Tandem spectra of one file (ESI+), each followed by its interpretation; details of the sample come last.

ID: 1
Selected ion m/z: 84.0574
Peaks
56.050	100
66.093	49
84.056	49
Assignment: C3H6N3+; most likely C3H5N3 as [M+H]+. No structure assigned. The spectrum may be mixed. RT 15.4 min. CE 53.

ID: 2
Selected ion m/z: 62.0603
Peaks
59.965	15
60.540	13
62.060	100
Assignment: The ion is C2H8NO+. Possibly formed in the source. RT 26.8 min. CE 53.

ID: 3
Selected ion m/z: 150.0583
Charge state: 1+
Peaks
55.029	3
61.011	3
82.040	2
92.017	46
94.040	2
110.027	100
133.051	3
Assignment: Not annotated. RT 11.5 min. CE 53.

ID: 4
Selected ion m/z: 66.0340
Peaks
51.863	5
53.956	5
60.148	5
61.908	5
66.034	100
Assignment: Tentative composition C4H4N+. This ion alone may not settle the call. RT 32.9 min. CE 53.

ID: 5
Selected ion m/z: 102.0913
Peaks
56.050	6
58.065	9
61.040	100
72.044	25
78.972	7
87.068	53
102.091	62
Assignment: The ion is C5H12NO+. RT 30.5 min. CE 53.

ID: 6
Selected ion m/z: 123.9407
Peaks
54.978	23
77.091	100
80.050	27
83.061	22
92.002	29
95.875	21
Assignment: Unassigned. The spectrum may be mixed. RT 19.6 min. CE 53.

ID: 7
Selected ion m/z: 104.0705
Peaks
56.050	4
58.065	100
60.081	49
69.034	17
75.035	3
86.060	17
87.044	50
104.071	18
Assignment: C4H10NO2+; most likely C4H9NO2 as [M+H]+. No structure assigned. Confidence 0.88. The spectrum may be mixed. RT 13.6 min. CE 53.
Assigned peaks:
  58.065 = C3H8N+ loss of CH2O2
  60.081 = C3H10N+ loss of CO2
  69.034 = C4H5O+ loss of H2O + NH3
  86.060 = C4H8NO+ loss of H2O
  87.044 = C4H7O2+ loss of NH3
  104.071 = precursor

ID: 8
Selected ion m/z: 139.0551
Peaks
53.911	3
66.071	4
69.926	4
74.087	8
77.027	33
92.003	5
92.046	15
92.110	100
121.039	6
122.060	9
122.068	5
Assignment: Unassigned. The spectrum may be mixed. RT 12.1 min. CE 53.

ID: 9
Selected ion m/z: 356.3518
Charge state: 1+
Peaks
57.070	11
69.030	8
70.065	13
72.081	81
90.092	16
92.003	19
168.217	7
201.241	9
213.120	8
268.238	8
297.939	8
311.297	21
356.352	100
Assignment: Tentative composition C22H46NO2+. This spectrum alone may not be enough to confirm it. Confidence 0.83. RT 17.7 min. CE 53.
Assigned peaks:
  57.070 = C4H9+
  70.065 = C4H8N+
  72.081 = C4H10N+
  90.092 = C4H12NO+
  356.352 = precursor
Candidates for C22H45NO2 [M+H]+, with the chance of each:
  2-(dimethylamino)ethyl octadecanoate, CCCCCCCCCCCCCCCCCC(=O)OCCN(C)C 12%
  none of these 88%

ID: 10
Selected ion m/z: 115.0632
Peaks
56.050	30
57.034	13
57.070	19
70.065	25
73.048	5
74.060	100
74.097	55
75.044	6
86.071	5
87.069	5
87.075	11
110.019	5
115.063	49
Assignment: Small ions: 75.044 C3H7O2+, 74.060 C3H8NO+, 70.065 C4H8N+, 57.070 C4H9+, 57.034 C3H5O+, 56.050 C3H6N+. Often a marker: 70.065 (proline immonium); isomers are possible. The spectrum may be mixed. RT 12.0 min. CE 53.

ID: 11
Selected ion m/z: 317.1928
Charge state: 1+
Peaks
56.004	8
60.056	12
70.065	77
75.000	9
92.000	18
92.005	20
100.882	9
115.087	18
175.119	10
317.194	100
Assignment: C12H25N6O4+; most likely C12H24N6O4 as [M+H]+. No structure assigned. A better scan would help confirm this. Confidence 0.92. RT 17.4 min. CE 53.
Assigned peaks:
  70.065 = C4H8N+
  92.000 = C4N2O+•
  115.087 = C5H11N2O+
  175.119 = C6H15N4O2+ loss of C6H10N2O2
  317.194 = precursor
Candidates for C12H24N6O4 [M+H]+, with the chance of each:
  alanylalanylarginine, CC(N)C(=O)NC(C)C(=O)NC(CCCN=C(N)N)C(=O)O 35%
  none of these 65%

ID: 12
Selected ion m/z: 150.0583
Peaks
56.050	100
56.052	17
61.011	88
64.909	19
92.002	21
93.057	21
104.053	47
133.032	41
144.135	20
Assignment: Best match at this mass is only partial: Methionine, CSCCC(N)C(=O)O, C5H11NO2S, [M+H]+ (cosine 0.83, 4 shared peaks). Losses from the precursor: NH3 to 133.032, CH2O2 to 104.053. Small ions: 56.050 C3H6N+. RT 18.8 min. CE 53.

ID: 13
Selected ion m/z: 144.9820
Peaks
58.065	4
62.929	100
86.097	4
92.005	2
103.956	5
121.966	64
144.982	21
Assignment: Reads as inorganic or metal-containing ion. Confidence 0.80. RT 9.4 min. CE 53.

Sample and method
Organism or sample type: Mus musculus
MS platform: Thermo Q Exactive Orbitrap
Material: duodenum intestinal content
Time: 4 h after injection
Dose: 3 µg per mouse
Treatment: intracerebroventricular leptin
Sample: treatment group: Leptin; sample source: Intestinal content
Dataset: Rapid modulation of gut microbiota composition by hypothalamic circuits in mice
